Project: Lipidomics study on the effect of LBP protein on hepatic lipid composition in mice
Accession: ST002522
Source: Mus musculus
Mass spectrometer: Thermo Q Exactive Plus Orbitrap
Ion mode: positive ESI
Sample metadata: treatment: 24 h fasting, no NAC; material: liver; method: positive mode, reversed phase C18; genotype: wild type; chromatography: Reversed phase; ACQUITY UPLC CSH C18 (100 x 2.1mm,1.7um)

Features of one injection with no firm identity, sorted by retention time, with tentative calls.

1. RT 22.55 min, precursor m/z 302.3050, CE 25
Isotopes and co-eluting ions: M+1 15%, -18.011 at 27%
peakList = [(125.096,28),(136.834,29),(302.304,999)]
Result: Tentative composition C18H40NO2+. This scan alone may not settle the call.

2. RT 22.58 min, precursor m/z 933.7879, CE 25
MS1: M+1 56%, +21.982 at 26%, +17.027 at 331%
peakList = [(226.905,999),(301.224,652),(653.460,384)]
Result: Tentative composition C61H105O6+. This ion alone may not settle the call.

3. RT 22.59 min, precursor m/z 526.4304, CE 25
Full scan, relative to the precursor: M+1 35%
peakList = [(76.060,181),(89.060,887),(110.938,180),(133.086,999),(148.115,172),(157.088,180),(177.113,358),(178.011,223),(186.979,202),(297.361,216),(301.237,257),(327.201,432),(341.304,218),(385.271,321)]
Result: Ion C27H60NO8+, likely [M+NH4]+ of C27H56O8; structure open. Class: Organooxygen compounds. This scan alone may not settle the call. (p = 0.92).
Ranked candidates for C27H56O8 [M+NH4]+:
CCCCCCCCCCCCCOCCOCCOCCOCCOCCOCCOCCO: 17%
CCCCCCCCCCCC(C)OCCOCCOCCOCCOCCOCCOCCO (in silico): 9%
none of these: 74%

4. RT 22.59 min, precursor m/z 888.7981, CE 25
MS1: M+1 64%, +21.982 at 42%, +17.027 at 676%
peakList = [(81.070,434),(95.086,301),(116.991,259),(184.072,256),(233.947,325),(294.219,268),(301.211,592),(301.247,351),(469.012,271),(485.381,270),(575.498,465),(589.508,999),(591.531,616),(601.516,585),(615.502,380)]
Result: Peaks explained: 485.381 C35H49O+, 95.086 C7H11+, 81.070 C6H9+. Ion formula C56H106NO6+; adduct and structure open.

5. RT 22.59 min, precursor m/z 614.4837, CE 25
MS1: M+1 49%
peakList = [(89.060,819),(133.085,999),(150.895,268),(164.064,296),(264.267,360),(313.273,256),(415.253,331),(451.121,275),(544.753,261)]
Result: Fragment formulas: 415.253 C18H39O10+, 313.273 C19H37O3+, 133.085 C6H13O3+, 89.060 C4H9O2+. Tentative composition C31H68NO10+. (p = 0.59).
Ranked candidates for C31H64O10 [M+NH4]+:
CCCCCCCCCCCCCOCCOCCOCCOCCOCCOCCOCCOCCOCCO: 22%
none of these: 78%

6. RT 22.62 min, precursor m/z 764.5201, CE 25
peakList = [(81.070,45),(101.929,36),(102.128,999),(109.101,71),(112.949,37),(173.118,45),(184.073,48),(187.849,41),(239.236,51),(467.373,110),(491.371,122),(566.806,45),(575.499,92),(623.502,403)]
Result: Ion C43H75NO8P+, likely [M+H]+ of C43H74NO8P; structure open. Class: Glycerophospholipids. This scan alone may not settle the call. (p = 0.91) The spectrum may be mixed.

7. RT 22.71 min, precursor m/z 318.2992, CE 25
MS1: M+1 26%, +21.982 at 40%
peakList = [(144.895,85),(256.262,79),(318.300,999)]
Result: Tentative composition C18H40NO3+. This scan alone may not settle the call.

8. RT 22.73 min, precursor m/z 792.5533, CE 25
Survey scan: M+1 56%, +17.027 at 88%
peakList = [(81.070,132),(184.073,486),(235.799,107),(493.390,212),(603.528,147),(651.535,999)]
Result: Assigned ions: 493.390 C30H53O5+, 184.073 C5H15NO4P+, 81.070 C6H9+. Tentative composition C45H79NO8P+. Class: Glycerophospholipids. (p = 0.89)

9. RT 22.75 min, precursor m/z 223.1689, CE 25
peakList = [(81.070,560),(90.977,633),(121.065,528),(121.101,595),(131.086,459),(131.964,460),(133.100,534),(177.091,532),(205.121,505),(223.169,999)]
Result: Fragments: 133.100 C10H13+, 121.101 C9H13+, 121.065 C8H9O+, 81.070 C6H9+. Tentative composition C14H23O2+. The spectrum may be mixed.

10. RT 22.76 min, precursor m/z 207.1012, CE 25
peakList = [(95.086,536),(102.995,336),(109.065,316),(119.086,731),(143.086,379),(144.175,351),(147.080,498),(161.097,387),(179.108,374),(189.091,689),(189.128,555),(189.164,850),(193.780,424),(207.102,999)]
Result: Assigned ions: 189.091 C12H13O2+, 119.086 C9H11+, 95.086 C7H11+. Ion formula C12H15O3+; adduct and structure open. (p = 0.99) The spectrum may be mixed.

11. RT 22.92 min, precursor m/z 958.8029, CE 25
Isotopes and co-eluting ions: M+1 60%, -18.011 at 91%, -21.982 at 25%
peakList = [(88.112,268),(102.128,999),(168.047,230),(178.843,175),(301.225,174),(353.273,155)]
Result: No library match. No confident formula. By mass alone: 102.128 C6H16N+, 88.112 C5H14N+.

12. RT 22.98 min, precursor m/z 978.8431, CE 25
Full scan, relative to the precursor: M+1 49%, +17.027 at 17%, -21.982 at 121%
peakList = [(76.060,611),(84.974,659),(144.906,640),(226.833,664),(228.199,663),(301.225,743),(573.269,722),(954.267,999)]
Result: Tentative composition C63H112NO6+. This scan alone may not settle the call. Much of the strong signal is not assigned to this ion.

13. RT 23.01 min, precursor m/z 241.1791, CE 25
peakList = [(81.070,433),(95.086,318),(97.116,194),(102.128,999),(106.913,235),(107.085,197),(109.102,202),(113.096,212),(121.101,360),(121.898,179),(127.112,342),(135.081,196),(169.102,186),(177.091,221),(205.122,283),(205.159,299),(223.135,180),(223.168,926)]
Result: Tentative composition C14H25O3+. This ion alone may not settle the call. The spectrum may be mixed.

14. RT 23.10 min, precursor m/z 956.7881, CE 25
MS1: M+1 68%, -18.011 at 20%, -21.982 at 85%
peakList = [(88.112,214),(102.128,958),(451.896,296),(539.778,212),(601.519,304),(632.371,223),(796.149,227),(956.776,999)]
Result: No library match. No confident formula. By mass alone: 102.128 C6H16N+, 88.112 C5H14N+.

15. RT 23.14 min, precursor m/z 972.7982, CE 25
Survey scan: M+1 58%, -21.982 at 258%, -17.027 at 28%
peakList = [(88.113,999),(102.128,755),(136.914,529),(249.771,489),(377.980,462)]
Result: Tentative composition C61H107NNaO6+. This ion alone may not settle the call. (p = 0.79)
